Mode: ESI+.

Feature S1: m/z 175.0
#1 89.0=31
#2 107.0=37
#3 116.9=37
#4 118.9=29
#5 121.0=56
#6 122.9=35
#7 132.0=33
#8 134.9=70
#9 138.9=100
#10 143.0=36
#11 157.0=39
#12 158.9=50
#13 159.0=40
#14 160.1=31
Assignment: Reads as inorganic or metal-containing ion. A better scan would help confirm this. Observed at 187 s.

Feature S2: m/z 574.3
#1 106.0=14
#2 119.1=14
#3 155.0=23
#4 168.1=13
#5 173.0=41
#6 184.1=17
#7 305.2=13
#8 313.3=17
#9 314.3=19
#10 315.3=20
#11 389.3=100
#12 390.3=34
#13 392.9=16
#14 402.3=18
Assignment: Best ion formula, uncertain: C25H52NO11S+. This ion alone may not settle the call. Observed at 396 s.

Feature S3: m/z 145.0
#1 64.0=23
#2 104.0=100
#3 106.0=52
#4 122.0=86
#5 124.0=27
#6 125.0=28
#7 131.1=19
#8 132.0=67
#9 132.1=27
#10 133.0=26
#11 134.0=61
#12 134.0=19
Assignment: Reads as inorganic or metal-containing ion. Observed at 607 s.

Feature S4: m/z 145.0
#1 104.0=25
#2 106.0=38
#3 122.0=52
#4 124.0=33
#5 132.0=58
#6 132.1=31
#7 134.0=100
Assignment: Reads as inorganic or metal-containing ion. Observed at 639 s.

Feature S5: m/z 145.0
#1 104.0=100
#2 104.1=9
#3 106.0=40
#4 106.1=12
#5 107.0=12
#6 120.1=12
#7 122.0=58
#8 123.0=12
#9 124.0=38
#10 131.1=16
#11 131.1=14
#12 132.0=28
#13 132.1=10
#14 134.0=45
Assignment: Reads as inorganic or metal-containing ion. Observed at 766 s.

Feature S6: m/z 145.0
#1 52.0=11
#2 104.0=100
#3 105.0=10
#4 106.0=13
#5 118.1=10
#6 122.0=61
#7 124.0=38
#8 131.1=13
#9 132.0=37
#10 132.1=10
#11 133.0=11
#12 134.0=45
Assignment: Reads as inorganic or metal-containing ion. Observed at 767 s.

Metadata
Organisms in the study include: Acropora, Porites
Instrument: maXis
Setting: Flint island
Extract: 70% methanol
Material: coral or algae tissue disc
Transect sample: A
Method: maXis qTOF positive mode
Data set: Southern Line Islands Coral Interactions metabolome
MassIVE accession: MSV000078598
